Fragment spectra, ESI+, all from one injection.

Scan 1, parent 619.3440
315.167:100 <C16H24N2NaO3+> / 202.083:60 <C10H13NNaO2+> / 250.252:27 <C17H32N+> / 327.166:21 <C17H24N2NaO3+> / 148.073:17 <C7H11NNaO+> / 264.267:9 <C18H34N+> / 251.255:7 / 95.085:5 <C7H11+> /
268.263:4 / 265.271:4 / 184.073:4 / 251.124:4 / 69.070:3
-> Best ion formula, uncertain: C33H48N4NaO6+. This spectrum alone may not be enough to confirm it. Retention 12.6 min.
Chance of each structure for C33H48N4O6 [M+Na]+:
Stercobilinogen, CCC1C(=O)NC(Cc2[nH]c(Cc3[nH]c(CC4NC(=O)C(C)C4CC)c(C)c3CCC(=O)O)c(CCC(=O)O)c2C)C1C, p=0.31
other, p=0.69

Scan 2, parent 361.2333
361.236:100 <precursor> / 333.157:59 / 315.147:39 / 297.136:33 / 67.054:30 <C5H7+> / 105.069:29 <C8H9+> / 81.069:29 <C6H9+> / 109.100:27 <C8H13+> /
55.054:26 <C4H7+> / 91.054:26 <C7H7+> / 95.085:23 <C7H11+> / 93.069:23 <C7H9+> / 119.085:21 <C9H11+> / 139.036:15 <C5H8NaO3+>
-> Best ion formula, uncertain: C20H34NaO4+. Retention 12.6 min.

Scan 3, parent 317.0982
95.085:100 <C7H11+> / 81.069:71 <C6H9+> / 84.959:62 / 69.069:62 <C5H9+> / 133.100:55 <C10H13+> / 145.100:54 <C11H13+> / 93.069:52 <C7H9+> / 147.116:49 <C11H15+> /
105.069:48 <C8H9+> / 119.084:48 <C9H11+> / 285.101:44 / 67.054:42 <C5H7+> / 109.100:40 <C8H13+> / 55.054:39 <C4H7+>
-> Best ion formula, uncertain: C15H18NaO6+. Retention 12.7 min.

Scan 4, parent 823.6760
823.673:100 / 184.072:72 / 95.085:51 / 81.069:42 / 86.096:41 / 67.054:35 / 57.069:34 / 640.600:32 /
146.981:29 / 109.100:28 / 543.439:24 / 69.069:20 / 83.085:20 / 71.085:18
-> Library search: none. No confident formula. Fragments with one fitting formula: 109.100 C8H13+, 95.085 C7H11+, 86.096 C5H12N+, 83.085 C6H11+, 81.069 C6H9+, 71.085 C5H11+, 69.069 C5H9+, 67.054 C5H7+, 57.069 C4H9+. Retention 12.7 min.

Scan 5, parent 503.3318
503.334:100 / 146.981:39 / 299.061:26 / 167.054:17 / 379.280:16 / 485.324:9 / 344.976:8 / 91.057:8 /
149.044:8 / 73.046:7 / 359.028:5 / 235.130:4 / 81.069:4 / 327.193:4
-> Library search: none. No confident formula. Fragments with one fitting formula: 81.069 C6H9+. Retention 12.7 min.

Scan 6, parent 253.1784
57.069:100 <C4H9+> / 81.069:78 <C6H9+> / 95.085:67 <C7H11+> / 197.132:52 / 105.069:48 <C8H9+> / 67.054:47 <C5H7+> / 69.069:47 <C5H9+> / 109.100:43 <C8H13+> /
55.054:43 <C4H7+> / 143.085:40 / 93.069:37 <C7H9+> / 107.085:35 <C8H11+> / 183.116:34 <C14H15+> / 83.085:34 <C6H11+>
-> Likely formula C15H24O3 ([M+H]+, ion C15H25O3+). Retention 12.7 min.

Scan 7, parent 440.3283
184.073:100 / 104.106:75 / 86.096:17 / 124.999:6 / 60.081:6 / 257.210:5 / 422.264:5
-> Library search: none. No confident formula. Fragments with one fitting formula: 104.106 C5H14NO+, 86.096 C5H12N+, 60.081 C3H10N+. Retention 12.7 min.

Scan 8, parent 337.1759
209.132:100 <C16H17+> / 319.241:48 / 227.142:46 <C16H19O+> / 95.085:33 <C7H11+> / 81.069:31 <C6H9+> / 67.054:26 <C5H7+> / 69.069:23 <C5H9+> / 109.100:18 <C8H13+> /
55.054:14 <C4H7+> / 119.085:12 <C9H11+> / 83.085:12 <C6H11+> / 93.069:12 <C7H9+> / 199.147:11 <C15H19+> / 105.069:11 <C8H9+>
-> Best ion formula, uncertain: C20H26NaO3+. This spectrum alone may not be enough to confirm it. Retention 12.8 min.

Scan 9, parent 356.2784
128.070:100 <C6H10NO2+> / 310.271:18 <C19H36NO2+> / 100.075:18 <C5H10NO+> / 214.166:14 / 145.100:12 <C11H13+> / 200.151:11 / 255.206:10 / 228.182:10 /
81.069:10 <C6H9+> / 146.104:10 / 107.085:9 <C8H11+> / 95.085:9 <C7H11+> / 159.116:8 <C12H15+> / 246.156:8
-> Best ion formula, uncertain: C20H38NO4+. Retention 12.8 min.

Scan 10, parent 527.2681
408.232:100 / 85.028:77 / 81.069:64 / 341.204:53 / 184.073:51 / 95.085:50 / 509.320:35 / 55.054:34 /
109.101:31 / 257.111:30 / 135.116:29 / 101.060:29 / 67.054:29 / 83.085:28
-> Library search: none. No confident formula. Fragments with one fitting formula: 135.116 C10H15+, 109.101 C8H13+, 95.085 C7H11+, 85.028 C4H5O2+, 83.085 C6H11+, 81.069 C6H9+, 67.054 C5H7+, 55.054 C4H7+. Retention 12.8 min.

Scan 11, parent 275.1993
158.975:100 / 275.199:89 <precursor> / 105.069:47 <C8H9+> / 133.100:44 <C10H13+> / 81.069:39 <C6H9+> / 119.085:38 <C9H11+> / 91.053:37 <C7H7+> / 107.085:32 <C8H11+> /
95.085:31 <C7H11+> / 93.069:31 <C7H9+> / 147.116:28 <C11H15+> / 145.100:27 <C11H13+> / 247.120:26 / 55.054:25 <C4H7+>
-> Composition C18H27O2+; not identified further. Likely class: Fatty Acyls. Retention 12.8 min.

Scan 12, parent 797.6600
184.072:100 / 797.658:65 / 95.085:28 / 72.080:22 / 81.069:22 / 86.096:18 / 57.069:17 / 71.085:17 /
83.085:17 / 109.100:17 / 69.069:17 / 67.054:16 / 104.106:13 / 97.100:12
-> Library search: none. No confident formula. Fragments with one fitting formula: 109.100 C8H13+, 104.106 C5H14NO+, 97.100 C7H13+, 95.085 C7H11+, 86.096 C5H12N+, 83.085 C6H11+, 81.069 C6H9+, 72.080 C4H10N+, 71.085 C5H11+, 69.069 C5H9+, 67.054 C5H7+, 57.069 C4H9+. Retention 12.8 min.

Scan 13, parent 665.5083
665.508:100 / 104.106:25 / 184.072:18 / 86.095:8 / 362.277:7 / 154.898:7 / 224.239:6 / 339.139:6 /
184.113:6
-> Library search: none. No confident formula. Fragments with one fitting formula: 104.106 C5H14NO+, 86.095 C5H12N+. Retention 12.9 min.

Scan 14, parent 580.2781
104.106:100 <C5H14NO+> / 85.028:40 <C4H5O2+> / 86.096:24 <C5H12N+> / 184.072:20 / 95.085:11 <C7H11+> / 142.122:11 <C8H16NO+> / 521.206:9 / 341.177:9 /
81.069:8 <C6H9+> / 361.274:8 / 67.053:8 <C5H7+> / 140.070:7 <C7H10NO2+> / 540.605:7 / 122.059:7 <C7H8NO+>
-> Best ion formula, uncertain: C28H48KNO7P+. This ion alone may not settle the call. Retention 12.9 min.

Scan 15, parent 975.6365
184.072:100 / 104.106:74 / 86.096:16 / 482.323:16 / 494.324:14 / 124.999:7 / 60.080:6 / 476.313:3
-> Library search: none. No confident formula. Fragments with one fitting formula: 104.106 C5H14NO+, 86.096 C5H12N+, 60.080 C3H10N+. Retention 13.0 min.

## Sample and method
Organism: Homo sapiens
Mass spectrometer: Orbitrap Fusion Lumos
Extract: cold ethanol protein precipitation
Material: plasma (NIST RM 8231 suite)
Group: suite 1 material B
Method: C18 HSS T3, positive mode
Project: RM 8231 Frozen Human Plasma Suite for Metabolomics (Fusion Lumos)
